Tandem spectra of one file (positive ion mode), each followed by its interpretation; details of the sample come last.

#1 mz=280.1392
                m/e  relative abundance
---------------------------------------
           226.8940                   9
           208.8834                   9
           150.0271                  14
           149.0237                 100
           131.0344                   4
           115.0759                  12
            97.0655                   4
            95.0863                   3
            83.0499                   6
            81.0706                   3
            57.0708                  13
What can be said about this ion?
Fragments with one fitting formula: 115.0759 C6H11O2+, 83.0499 C5H7O+, 57.0708 C4H9+. Retention time: 6.9 min.

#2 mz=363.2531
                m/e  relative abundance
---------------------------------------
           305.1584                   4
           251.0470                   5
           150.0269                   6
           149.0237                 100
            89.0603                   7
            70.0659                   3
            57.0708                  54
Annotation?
[M+H]+ of C22H34O4; a weak lead is Diheptyl phthalate, CCCCCCCOC(=O)c1ccccc1C(=O)OCCCCCCC or something close to it. Likely class: Benzene and substituted derivatives. Retention time: 6.9 min.
Fragment ions: 57.0708 C4H9+ | 149.0237 C8H5O3+
Ranked candidates for C22H34O4 [M+H]+: Diisoheptyl phthalate, CC(C)CCCCOC(=O)c1ccccc1C(=O)OCCCCC(C)C, p=0.30 | Diheptyl phthalate, CCCCCCCOC(=O)c1ccccc1C(=O)OCCCCCCC, p=0.13 | bis(4,4-dimethylpentyl) benzene-1,2-dicarboxylate, CC(C)(C)CCCOC(=O)c1ccccc1C(=O)OCCCC(C)(C)C, p=0.08 | bis(2-ethylpentyl) benzene-1,2-dicarboxylate, CCCC(CC)COC(=O)c1ccccc1C(=O)OCC(CC)CCC, p=0.05 | bis(4-methylhexyl) benzene-1,2-dicarboxylate, CCC(C)CCCOC(=O)c1ccccc1C(=O)OCCCC(C)CC, p=0.05 | something else, p=0.39

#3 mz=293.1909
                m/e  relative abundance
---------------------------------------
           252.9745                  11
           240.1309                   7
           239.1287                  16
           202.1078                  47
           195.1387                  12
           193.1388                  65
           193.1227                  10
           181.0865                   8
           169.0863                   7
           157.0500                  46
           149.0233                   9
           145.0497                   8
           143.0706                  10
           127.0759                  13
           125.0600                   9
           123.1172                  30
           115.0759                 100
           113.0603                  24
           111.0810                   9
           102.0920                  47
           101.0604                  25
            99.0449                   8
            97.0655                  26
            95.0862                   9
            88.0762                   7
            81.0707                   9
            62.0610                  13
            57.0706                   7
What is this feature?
Fragments with one fitting formula: 123.1172 C9H15+, 115.0759 C6H11O2+, 111.0810 C7H11O+, 102.0920 C5H12NO+, 101.0604 C5H9O2+, 97.0655 C6H9O+, 95.0862 C7H11+, 88.0762 C4H10NO+, 81.0707 C6H9+, 62.0610 C2H8NO+, 57.0706 C4H9+. Retention time: 7.0 min.

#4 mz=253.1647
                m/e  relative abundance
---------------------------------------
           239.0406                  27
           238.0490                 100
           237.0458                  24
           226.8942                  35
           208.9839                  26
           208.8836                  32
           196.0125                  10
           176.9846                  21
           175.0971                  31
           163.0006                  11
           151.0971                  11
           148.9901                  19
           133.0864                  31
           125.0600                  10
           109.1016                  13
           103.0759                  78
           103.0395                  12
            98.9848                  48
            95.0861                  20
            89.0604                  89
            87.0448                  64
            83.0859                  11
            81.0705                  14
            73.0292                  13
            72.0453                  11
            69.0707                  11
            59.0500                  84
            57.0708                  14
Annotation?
C11H25O6+; most likely C11H24O6 as [M+H]+. No structure assigned. Retention time: 7.0 min.
Fragment ions: 57.0708 C4H9+ loss of C7H16O6 | 59.0500 C3H7O+ loss of C8H18O5 | 69.0707 C5H9+ loss of C6H16O6 | 73.0292 C3H5O2+ loss of C8H20O4 | 81.0705 C6H9+ loss of C5H16O6 | 83.0859 C6H11+ loss of C5H14O6 | 87.0448 C4H7O2+ loss of C7H18O4 | 89.0604 C4H9O2+ loss of C7H16O4 | 95.0861 C7H11+ loss of C4H14O6 | 103.0395 C4H7O3+ loss of C7H18O3 | 103.0759 C5H11O2+ loss of C6H14O4 | 109.1016 C8H13+ loss of C3H12O6 | 125.0600 C7H9O2+ loss of C4H16O4 | 133.0864 C6H13O3+ loss of C5H12O3 | 151.0971 C6H15O4+ loss of C5H10O2 | 175.0971 C8H15O4+ loss of C3H10O2
Ranked candidates for C11H24O6 [M+H]+: 2,5,8,11,14-Pentaoxahexadecan-16-ol, COCCOCCOCCOCCOCCO, p=0.31 | COCCOCCOCOCCOCCOC, p=0.07 | something else, p=0.62

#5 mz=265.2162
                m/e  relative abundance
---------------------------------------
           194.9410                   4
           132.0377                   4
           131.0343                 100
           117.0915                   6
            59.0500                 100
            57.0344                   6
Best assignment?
Fragments with one fitting formula: 117.0915 C6H13O2+, 59.0500 C3H7O+, 57.0344 C3H5O+. Retention time: 7.0 min.

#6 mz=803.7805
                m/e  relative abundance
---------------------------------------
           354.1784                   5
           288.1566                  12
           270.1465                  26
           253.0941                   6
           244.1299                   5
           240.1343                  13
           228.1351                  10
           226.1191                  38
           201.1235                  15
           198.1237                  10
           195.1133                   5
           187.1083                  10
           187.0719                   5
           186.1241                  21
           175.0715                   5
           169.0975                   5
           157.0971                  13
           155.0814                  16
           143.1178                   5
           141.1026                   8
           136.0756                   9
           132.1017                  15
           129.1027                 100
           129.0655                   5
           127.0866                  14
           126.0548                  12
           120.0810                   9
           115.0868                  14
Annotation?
Fragments with one fitting formula: 129.1027 C6H13N2O+, 120.0810 C8H10N+, 115.0868 C5H11N2O+. Retention time: 7.0 min.

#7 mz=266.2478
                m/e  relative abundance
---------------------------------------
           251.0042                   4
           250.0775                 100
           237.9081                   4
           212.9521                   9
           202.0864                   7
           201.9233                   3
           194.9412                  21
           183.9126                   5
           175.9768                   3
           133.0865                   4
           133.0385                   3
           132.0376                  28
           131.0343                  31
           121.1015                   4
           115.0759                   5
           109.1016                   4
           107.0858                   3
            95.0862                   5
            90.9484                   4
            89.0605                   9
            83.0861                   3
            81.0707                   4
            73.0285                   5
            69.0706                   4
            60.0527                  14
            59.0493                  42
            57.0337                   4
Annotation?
Fragments with one fitting formula: 95.0862 C7H11+, 59.0493 C3H7O+. Retention time: 7.0 min.

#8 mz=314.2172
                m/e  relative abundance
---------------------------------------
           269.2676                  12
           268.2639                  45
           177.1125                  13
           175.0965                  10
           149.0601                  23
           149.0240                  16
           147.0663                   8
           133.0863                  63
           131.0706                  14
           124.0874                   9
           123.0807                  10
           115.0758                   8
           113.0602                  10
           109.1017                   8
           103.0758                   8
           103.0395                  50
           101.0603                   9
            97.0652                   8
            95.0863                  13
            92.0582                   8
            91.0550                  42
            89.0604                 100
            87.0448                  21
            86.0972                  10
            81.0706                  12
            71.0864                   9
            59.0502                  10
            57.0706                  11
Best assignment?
Best ion formula, uncertain: C13H32NO7+. The call may need more than this one scan. Retention time: 7.0 min.
Fragment ions: 57.0706 C4H9+ | 59.0502 C3H7O+ | 71.0864 C5H11+ | 81.0706 C6H9+ | 87.0448 C4H7O2+ | 89.0604 C4H9O2+ | 91.0550 C7H7+ | 95.0863 C7H11+ | 97.0652 C6H9O+ | 101.0603 C5H9O2+ | 103.0395 C4H7O3+ | 103.0758 C5H11O2+ | 109.1017 C8H13+ | 113.0602 C6H9O2+ | 115.0758 C6H11O2+ loss of C7H21NO5 | 123.0807 C8H11O+ loss of C5H21NO6 | 131.0706 C6H11O3+ loss of C7H21NO4 | 133.0863 C6H13O3+ loss of C7H19NO4 | 147.0663 C6H11O4+ loss of C7H21NO3 | 149.0601 C9H9O2+ loss of C4H23NO5
Ranked candidates for C13H28O7 [M+NH4]+: hexaethylene glycol monomethyl ether, COCCOCCOCCOCCOCCOCCO, p=0.21 | OCCCOCCOCCOCCOCCOCCO, p=0.04 | something else, p=0.75

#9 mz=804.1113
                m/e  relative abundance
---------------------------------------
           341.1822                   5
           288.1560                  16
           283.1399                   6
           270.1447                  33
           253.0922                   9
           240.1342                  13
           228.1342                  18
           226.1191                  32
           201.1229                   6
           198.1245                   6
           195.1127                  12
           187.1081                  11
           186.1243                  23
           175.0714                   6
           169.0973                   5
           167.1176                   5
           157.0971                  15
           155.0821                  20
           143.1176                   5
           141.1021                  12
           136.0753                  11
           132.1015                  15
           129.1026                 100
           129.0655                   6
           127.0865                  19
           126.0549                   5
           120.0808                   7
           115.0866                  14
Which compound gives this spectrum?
Fragments with one fitting formula: 155.0821 C7H11N2O2+, 129.1026 C6H13N2O+, 120.0808 C8H10N+, 115.0866 C5H11N2O+. Retention time: 7.0 min.

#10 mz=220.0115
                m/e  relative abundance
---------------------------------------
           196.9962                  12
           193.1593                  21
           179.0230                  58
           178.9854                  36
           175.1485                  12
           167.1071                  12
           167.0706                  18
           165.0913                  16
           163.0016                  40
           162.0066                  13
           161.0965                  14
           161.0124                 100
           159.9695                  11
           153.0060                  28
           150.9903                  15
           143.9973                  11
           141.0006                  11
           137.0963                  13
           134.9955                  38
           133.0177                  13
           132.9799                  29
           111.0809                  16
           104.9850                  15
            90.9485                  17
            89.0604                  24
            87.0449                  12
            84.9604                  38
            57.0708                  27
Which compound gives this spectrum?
Reads as calcium adduct ion (CaC3H8N4O5+). Retention time: 7.0 min.

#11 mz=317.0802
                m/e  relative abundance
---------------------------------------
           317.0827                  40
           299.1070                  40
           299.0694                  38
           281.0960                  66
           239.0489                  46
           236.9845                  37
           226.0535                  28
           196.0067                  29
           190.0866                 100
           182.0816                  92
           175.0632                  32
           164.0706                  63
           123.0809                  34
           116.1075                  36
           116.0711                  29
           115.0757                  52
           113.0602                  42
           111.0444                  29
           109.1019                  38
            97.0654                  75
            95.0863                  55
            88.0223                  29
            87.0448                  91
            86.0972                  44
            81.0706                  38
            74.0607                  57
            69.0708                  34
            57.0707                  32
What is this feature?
Candidate ion formulas, none certain: C12H17N2O6S+ (76% of fragment height). Fragments with one fitting formula: 123.0809 C8H11O+, 116.1075 C6H14NO+, 116.0711 C5H10NO2+, 115.0757 C6H11O2+, 113.0602 C6H9O2+, 111.0444 C6H7O2+, 109.1019 C8H13+, 97.0654 C6H9O+, 95.0863 C7H11+, 87.0448 C4H7O2+, 86.0972 C5H12N+, 81.0706 C6H9+, 74.0607 C3H8NO+, 69.0708 C5H9+, 57.0707 C4H9+. Commonly read as 86.0972 (leucine or isoleucine immonium), though other structures fit. Retention time: 7.0 min.

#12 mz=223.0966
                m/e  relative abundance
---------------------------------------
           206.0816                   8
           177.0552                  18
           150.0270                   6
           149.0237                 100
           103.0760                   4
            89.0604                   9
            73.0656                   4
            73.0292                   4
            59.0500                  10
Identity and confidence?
[M+H]+ of C12H14O4; probably Diethyl phthalate, CCOC(=O)c1ccccc1C(=O)OCC or a near isomer. Likely class: Benzene and substituted derivatives. Retention time: 7.0 min.
Fragment ions: 59.0500 C3H7O+ loss of C9H8O3 | 73.0292 C3H5O2+ loss of C9H10O2 | 89.0604 C4H9O2+ loss of C8H6O2 | 103.0760 C5H11O2+ loss of C7H4O2 | 149.0237 C8H5O3+ loss of C4H10O | 177.0552 C10H9O3+ loss of C2H6O
Ranked candidates for C12H14O4 [M+H]+: Diethyl phthalate, CCOC(=O)c1ccccc1C(=O)OCC, p=0.45 | something else, p=0.55

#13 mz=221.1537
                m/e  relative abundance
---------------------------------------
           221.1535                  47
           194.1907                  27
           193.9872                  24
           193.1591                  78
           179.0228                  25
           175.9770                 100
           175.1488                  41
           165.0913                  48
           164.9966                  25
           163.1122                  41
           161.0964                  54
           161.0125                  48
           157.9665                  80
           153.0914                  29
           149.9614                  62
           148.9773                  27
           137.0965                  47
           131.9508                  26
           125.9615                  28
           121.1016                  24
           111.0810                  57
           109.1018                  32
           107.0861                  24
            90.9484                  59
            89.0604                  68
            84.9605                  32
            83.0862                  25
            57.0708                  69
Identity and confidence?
Composition C14H21O2+; not identified further. Retention time: 7.0 min.
Fragment ions: 57.0708 C4H9+ loss of C10H12O2 | 83.0862 C6H11+ loss of C8H10O2 | 107.0861 C8H11+ loss of C6H10O2 | 109.1018 C8H13+ loss of C6H8O2 | 111.0810 C7H11O+ loss of C7H10O | 121.1016 C9H13+ loss of C5H8O2 | 137.0965 C9H13O+ loss of C5H8O | 153.0914 C9H13O2+ loss of C5H8 | 161.0964 C11H13O+ loss of C3H8O | 163.1122 C11H15O+ loss of C3H6O | 165.0913 C10H13O2+ loss of C4H8 | 175.1488 C13H19+ loss of CH2O2 | 193.1591 C13H21O+ loss of CO | 221.1535 C14H21O2+ (precursor)

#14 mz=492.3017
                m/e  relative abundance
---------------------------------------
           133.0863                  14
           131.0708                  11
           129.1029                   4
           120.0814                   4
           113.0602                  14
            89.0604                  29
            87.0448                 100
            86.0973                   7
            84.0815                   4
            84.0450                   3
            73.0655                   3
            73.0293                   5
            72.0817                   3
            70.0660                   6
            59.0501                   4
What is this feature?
Best ion formula, uncertain: C20H46NO12+. Likely class: Organooxygen compounds. Retention time: 7.0 min.
Fragment ions: 73.0293 C3H5O2+ | 87.0448 C4H7O2+ | 89.0604 C4H9O2+ | 113.0602 C6H9O2+ | 131.0708 C6H11O3+ | 133.0863 C6H13O3+
Ranked candidates for C20H42O12 [M+NH4]+: OCCOCCOCCOCCOCCOOCCOCCOCCOCCOCCO, p=0.34 | something else, p=0.66

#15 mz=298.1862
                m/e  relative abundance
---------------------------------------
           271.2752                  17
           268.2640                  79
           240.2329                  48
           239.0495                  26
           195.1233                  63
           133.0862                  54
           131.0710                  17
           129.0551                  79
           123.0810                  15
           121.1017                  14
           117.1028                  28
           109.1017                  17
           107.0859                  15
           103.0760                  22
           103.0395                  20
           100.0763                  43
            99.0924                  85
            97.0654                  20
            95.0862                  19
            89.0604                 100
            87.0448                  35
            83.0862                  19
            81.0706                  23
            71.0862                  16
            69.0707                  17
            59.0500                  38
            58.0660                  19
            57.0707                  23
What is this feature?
Fragments with one fitting formula: 117.1028 C5H13N2O+, 103.0760 C5H11O2+, 99.0924 C5H11N2+, 97.0654 C6H9O+, 95.0862 C7H11+, 89.0604 C4H9O2+, 87.0448 C4H7O2+, 83.0862 C6H11+, 81.0706 C6H9+, 71.0862 C5H11+, 69.0707 C5H9+, 59.0500 C3H7O+, 58.0660 C3H8N+, 57.0707 C4H9+. Commonly read as 89.0604 (polyethylene glycol unit), though other structures fit. Retention time: 7.0 min.

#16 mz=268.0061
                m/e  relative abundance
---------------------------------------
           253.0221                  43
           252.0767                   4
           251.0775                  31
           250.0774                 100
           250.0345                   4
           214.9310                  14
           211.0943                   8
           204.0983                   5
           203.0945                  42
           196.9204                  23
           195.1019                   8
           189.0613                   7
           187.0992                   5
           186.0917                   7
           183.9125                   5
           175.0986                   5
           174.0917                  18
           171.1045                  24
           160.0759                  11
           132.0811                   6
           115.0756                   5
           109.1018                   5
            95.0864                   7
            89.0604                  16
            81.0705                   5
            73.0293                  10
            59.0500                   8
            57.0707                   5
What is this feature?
Fragments with one fitting formula: 73.0293 C3H5O2+, 59.0500 C3H7O+. Retention time: 7.0 min.

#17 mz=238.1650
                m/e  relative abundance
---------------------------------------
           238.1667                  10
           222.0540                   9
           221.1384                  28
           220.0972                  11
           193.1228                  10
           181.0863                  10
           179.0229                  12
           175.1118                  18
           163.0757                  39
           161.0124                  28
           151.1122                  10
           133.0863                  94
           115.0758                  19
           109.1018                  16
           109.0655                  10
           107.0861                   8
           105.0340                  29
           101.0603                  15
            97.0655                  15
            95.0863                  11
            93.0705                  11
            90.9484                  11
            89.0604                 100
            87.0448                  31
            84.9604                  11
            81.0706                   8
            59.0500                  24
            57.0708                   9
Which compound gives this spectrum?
Best ion formula, uncertain: C10H24NO5+. Retention time: 7.0 min.
Fragment ions: 57.0708 C4H9+ loss of C6H15NO5 | 59.0500 C3H7O+ loss of C7H17NO4 | 81.0706 C6H9+ loss of C4H15NO5 | 87.0448 C4H7O2+ loss of C6H17NO3 | 89.0604 C4H9O2+ loss of C6H15NO3 | 93.0705 C7H9+ loss of C3H15NO5 | 95.0863 C7H11+ loss of C3H13NO5 | 97.0655 C6H9O+ loss of C4H15NO4 | 101.0603 C5H9O2+ loss of C5H15NO3 | 105.0340 C7H5O+ loss of C3H19NO4 | 107.0861 C8H11+ loss of C2H13NO5 | 109.0655 C7H9O+ loss of C3H15NO4 | 109.1018 C8H13+ loss of C2H11NO5 | 115.0758 C6H11O2+ loss of C4H13NO3 | 133.0863 C6H13O3+ loss of C4H11NO2 | 238.1667 C10H24NO5+ (precursor)
Ranked candidates for C10H20O5 [M+NH4]+: 15-Crown-5, C1COCCOCCOCCOCCO1, p=0.19 | something else, p=0.81

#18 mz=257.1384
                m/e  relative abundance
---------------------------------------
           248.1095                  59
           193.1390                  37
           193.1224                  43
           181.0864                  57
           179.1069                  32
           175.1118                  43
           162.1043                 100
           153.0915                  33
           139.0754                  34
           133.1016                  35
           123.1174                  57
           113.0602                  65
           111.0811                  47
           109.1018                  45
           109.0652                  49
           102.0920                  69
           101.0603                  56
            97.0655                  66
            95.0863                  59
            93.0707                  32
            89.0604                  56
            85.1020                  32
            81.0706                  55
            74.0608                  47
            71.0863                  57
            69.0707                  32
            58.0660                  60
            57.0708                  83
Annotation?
Best ion formula, uncertain: C13H21O5+. Retention time: 7.0 min.
Fragment ions: 57.0708 C4H9+ | 69.0707 C5H9+ loss of C8H12O5 | 71.0863 C5H11+ loss of C8H10O5 | 81.0706 C6H9+ loss of C7H12O5 | 85.1020 C6H13+ loss of C7H8O5 | 89.0604 C4H9O2+ loss of C9H12O3 | 93.0707 C7H9+ loss of C6H12O5 | 95.0863 C7H11+ loss of C6H10O5 | 97.0655 C6H9O+ loss of C7H12O4 | 101.0603 C5H9O2+ loss of C8H12O3 | 109.0652 C7H9O+ loss of C6H12O4 | 109.1018 C8H13+ loss of C5H8O5 | 111.0811 C7H11O+ loss of C6H10O4 | 113.0602 C6H9O2+ loss of C7H12O3 | 123.1174 C9H15+ loss of C4H6O5 | 133.1016 C10H13+ loss of C3H8O5 | 139.0754 C8H11O2+ loss of C5H10O3 | 153.0915 C9H13O2+ loss of C4H8O3 | 162.1043 C11H14O+• | 175.1118 C12H15O+ loss of CH6O4 | 179.1069 C11H15O2+ loss of C2H6O3 | 181.0864 C10H13O3+ loss of C3H8O2 | 193.1224 C12H17O2+ loss of CH2O2 + H2O

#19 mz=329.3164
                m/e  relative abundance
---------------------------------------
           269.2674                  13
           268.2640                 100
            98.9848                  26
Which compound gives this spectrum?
[M+H]+ of C19H40N2O2; a weak lead is N,N-dimethyl-3-(tetradecanoylamino)propan-1-amine oxide, CCCCCCCCCCCCCC(=O)NCCC[N+](C)(C)[O-] or something close to it. Likely class: Fatty Acyls. Retention time: 7.0 min.
Fragment ions: 268.2640 C17H34NO+ loss of C2H7NO
Ranked candidates for C19H40N2O2 [M+H]+: N,N-dimethyl-3-(tetradecanoylamino)propan-1-amine oxide, CCCCCCCCCCCCCC(=O)NCCC[N+](C)(C)[O-], p=0.57 | something else, p=0.43

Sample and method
Source given for the study: environmental samples
Material: fracking fluid
Method: amino acid targeted analysis
Project: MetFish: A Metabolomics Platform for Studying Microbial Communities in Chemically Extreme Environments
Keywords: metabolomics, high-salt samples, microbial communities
